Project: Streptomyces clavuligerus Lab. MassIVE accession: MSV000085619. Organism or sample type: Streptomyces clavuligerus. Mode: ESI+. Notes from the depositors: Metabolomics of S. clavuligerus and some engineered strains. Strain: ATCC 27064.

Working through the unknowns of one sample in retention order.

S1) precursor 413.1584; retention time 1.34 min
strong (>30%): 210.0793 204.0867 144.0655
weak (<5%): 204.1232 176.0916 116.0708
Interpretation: Losses from the precursor: C8H13NO5 to 210.0793. Small ions: 144.0655 C6H10NO3+. Tentative formulas, best first: C15H29N2O9S+, score 0.09.

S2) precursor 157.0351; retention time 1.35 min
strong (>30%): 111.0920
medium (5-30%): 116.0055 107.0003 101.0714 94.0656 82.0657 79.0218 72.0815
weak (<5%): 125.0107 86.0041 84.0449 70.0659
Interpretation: Ion formula probably C4H13O2S2+. The call may need more than this one scan.

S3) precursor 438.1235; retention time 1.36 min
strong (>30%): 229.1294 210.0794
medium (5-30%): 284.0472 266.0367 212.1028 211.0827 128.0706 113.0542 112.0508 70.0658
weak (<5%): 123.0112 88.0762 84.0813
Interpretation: Small ions: 128.0706 C6H10NO2+, 112.0508 C4H6N3O+, 70.0658 C4H8N+.

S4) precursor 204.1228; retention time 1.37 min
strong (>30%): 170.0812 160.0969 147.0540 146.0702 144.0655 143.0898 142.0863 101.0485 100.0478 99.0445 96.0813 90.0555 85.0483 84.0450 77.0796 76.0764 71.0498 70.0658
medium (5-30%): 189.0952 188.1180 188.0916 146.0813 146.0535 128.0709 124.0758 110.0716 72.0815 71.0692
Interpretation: Losses from the precursor: C5H8O4 to 72.0815. Small ions: 160.0969 C7H14NO3+, 146.0813 C6H12NO3+, 144.0655 C6H10NO3+, 142.0863 C7H12NO2+, 128.0709 C6H10NO2+, 110.0716 C5H8N3+, 99.0445 C5H7O2+, 96.0813 C6H10N+, 90.0555 C3H8NO2+, 84.0450 C4H6NO+.

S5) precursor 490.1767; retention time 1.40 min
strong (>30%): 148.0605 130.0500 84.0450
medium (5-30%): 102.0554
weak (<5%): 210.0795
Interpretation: Likely magnesium adduct ion: MgC17H30N4O11+. Estimated probability 0.56.

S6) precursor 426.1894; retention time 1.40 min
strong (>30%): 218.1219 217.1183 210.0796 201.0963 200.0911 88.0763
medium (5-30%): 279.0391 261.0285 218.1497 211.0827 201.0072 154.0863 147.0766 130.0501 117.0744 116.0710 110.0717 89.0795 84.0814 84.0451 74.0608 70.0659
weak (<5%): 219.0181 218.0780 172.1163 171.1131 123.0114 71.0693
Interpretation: Small ions: 154.0863 C8H12NO2+, 147.0766 C5H11N2O3+, 130.0501 C5H8NO3+, 116.0710 C5H10NO2+, 110.0717 C5H8N3+, 88.0763 C4H10NO+, 84.0814 C5H10N+.

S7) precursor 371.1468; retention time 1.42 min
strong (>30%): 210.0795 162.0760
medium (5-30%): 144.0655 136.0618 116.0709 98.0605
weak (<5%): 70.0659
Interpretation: Small ions: 144.0655 C6H10NO3+, 136.0618 C5H6N5+, 116.0709 C5H10NO2+, 98.0605 C5H8NO+.

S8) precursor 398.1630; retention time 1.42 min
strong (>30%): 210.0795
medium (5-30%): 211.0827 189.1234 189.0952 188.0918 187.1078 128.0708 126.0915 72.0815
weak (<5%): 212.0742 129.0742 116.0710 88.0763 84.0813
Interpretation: Small ions: 128.0708 C6H10NO2+, 126.0915 C7H12NO+.

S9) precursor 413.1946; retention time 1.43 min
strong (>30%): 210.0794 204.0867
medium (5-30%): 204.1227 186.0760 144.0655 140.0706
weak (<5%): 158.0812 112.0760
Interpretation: Small ions: 144.0655 C6H10NO3+, 140.0706 C7H10NO2+.

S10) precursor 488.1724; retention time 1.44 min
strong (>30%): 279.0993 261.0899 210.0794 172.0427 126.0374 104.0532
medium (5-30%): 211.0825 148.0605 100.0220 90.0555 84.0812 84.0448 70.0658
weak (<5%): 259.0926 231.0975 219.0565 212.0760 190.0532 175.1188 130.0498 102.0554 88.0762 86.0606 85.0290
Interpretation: Small ions: 148.0605 C5H10NO4+, 90.0555 C3H8NO2+, 84.0812 C5H10N+, 84.0448 C4H6NO+.

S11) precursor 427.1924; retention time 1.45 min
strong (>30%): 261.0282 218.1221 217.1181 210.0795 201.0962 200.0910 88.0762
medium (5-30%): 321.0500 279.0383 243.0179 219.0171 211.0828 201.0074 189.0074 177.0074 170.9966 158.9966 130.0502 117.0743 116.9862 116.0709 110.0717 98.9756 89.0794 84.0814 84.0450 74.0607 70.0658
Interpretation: Small ions: 130.0502 C5H8NO3+, 116.0709 C5H10NO2+, 110.0717 C5H8N3+, 88.0762 C4H10NO+, 84.0814 C5H10N+, 84.0450 C4H6NO+.

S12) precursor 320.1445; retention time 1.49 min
strong (>30%): 191.1026 [C7H15N2O4+] 128.0708 [C6H10NO2+]
medium (5-30%): 320.1452 [precursor] 302.1339 173.0921 [C7H13N2O3+] 148.0604 [C5H10NO4+] 145.0974 [C6H13N2O2+] 130.0500 [C5H8NO3+] 102.0554 [C4H8NO2+] 88.0398 [C3H6NO2+] 84.0813 [C5H10N+] 84.0450 [C4H6NO+] 82.0657 [C5H8N+] 74.0607 [C3H8NO+] 72.0815 [C4H10N+] 70.0659 [C4H8N+]
weak (<5%): 257.1128 249.0718 210.0797 203.1028 [C8H15N2O4+] 187.0711 [C7H11N2O4+] 174.0761 [C7H12NO4+] 159.0765 [C6H11N2O3+] 127.0503
Interpretation: Tentatively gamma-glutamyl-meso-diaminopimelic acid, NC(CCCC(NC(=O)CCC(N)C(=O)O)C(=O)O)C(=O)O (C12H21N3O7, [M+H]+). Estimated probability 0.64.
Possible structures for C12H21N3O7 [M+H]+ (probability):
- 0.64 gamma-glutamyl-meso-diaminopimelic acid, NC(CCCC(NC(=O)CCC(N)C(=O)O)C(=O)O)C(=O)O
- 0.04 NC(CCCC(N)C(=O)OC(=O)C(N)CCC(=O)O)C(=O)O
- 0.32 none of these

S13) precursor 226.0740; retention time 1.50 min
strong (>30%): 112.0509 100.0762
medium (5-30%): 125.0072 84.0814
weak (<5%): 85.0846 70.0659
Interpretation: Small ions: 112.0509 C4H6N3O+, 100.0762 C5H10NO+, 84.0814 C5H10N+. Tentative formulas, best first: C10H13ClN3O+, score 0.38.

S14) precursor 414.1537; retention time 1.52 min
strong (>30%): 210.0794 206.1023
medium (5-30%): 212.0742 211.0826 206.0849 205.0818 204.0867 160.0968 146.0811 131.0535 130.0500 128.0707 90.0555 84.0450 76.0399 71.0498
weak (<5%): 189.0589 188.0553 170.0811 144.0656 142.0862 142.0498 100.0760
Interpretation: Small ions: 160.0968 C7H14NO3+, 146.0811 C6H12NO3+, 130.0500 C5H8NO3+, 128.0707 C6H10NO2+, 90.0555 C3H8NO2+, 84.0450 C4H6NO+, 76.0399 C2H6NO2+.

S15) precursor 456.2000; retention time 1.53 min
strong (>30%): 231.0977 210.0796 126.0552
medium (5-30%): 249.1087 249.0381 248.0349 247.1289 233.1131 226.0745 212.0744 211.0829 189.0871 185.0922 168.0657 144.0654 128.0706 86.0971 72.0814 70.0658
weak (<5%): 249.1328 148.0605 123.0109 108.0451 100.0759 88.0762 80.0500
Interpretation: Small ions: 168.0657 C8H10NO3+, 144.0654 C6H10NO3+, 128.0706 C6H10NO2+, 126.0552 C6H8NO2+, 86.0971 C5H12N+, 72.0814 C4H10N+.

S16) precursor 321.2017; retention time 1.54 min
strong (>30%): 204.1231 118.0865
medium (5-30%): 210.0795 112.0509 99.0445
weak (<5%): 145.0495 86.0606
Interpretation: Small ions: 118.0865 C5H12NO2+, 112.0509 C4H6N3O+, 99.0445 C5H7O2+. Tentative formulas, best first: C14H29N2O6+, score 0.35.

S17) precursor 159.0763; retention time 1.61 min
strong (>30%): 144.0656 125.0795 117.0745 114.0553 [C5H8NO2+ (CH3NO lost)] 113.0238 [C5H5O3+ (CH6N2 lost)] 98.0605 [C5H8NO+ (CH3NO2 lost)] 97.0291 [C5H5O2+ (CH6N2O lost)] 90.0555 [C3H8NO2+ (C3H3NO lost)] 86.0605 [C4H8NO+ (C2H3NO2 lost)] 84.0813 [C5H10N+ (CHNO3 lost)] 82.0737 70.0658 [C4H8N+ (C2H3NO3 lost)]
medium (5-30%): 143.0898 133.0346 125.0235 121.0650 119.0495 115.0870 [C5H11N2O+ (CO2 lost)] 115.0402 [C5H7O3+ (CH4N2 lost)] 113.0714 [C5H9N2O+ (CH2O2 lost)] 105.0703 91.0547 85.0291 [C4H5O2+ (C2H6N2O lost)] 84.0452 [C4H6NO+ (C2H5NO2 lost)] 82.0658 [C5H8N+ (CH3NO3 lost)] 81.0535 79.0217 72.0532
Interpretation: Ion formula C6H11N2O3+; adduct and structure open. Estimated probability 0.99.

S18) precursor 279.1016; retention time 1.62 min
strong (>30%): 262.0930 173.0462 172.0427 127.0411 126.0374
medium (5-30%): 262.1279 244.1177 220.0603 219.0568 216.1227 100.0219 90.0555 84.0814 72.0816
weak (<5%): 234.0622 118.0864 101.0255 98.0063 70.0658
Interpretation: Small ions: 90.0555 C3H8NO2+, 84.0814 C5H10N+.

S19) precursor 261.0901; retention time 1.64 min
strong (>30%): 147.0765 [C5H11N2O3+] 133.0609 [C4H9N2O3+] 130.0500 [C5H8NO3+] 84.0450 [C4H6NO+]
medium (5-30%): 245.0769 244.1186 244.0926 228.0502 217.0822 216.1233 216.0985 182.0449 [C8H8NO4+ (C2H9NS lost)] 173.0460 172.0428 [C7H10NO2S+ (C3H7NO2 lost)] 129.1025 [C6H13N2O+] 129.0659 [C5H9N2O2+] 127.0410 [C9H5N+•] 126.0374 [C6H8NS+] 102.0553 [C4H8NO2+] 101.0714 [C4H9N2O+] 87.1003 87.0559 [C3H7N2O+] 86.0970 [C5H12N+] 84.0814 [C5H10N+] 74.0243 [C2H4NO2+] 72.0815 [C4H10N+] 70.0658 [C4H8N+] 70.0294 [C3H4NO+]
Interpretation: Ion formula probably C10H17N2O4S+. The call may need more than this one scan. Estimated probability 0.73.
Possible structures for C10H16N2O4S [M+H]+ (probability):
- 0.24 PyroGlu-Met, CSCCC(NC(=O)C1CCC(=O)N1)C(=O)O
- 0.76 none of these
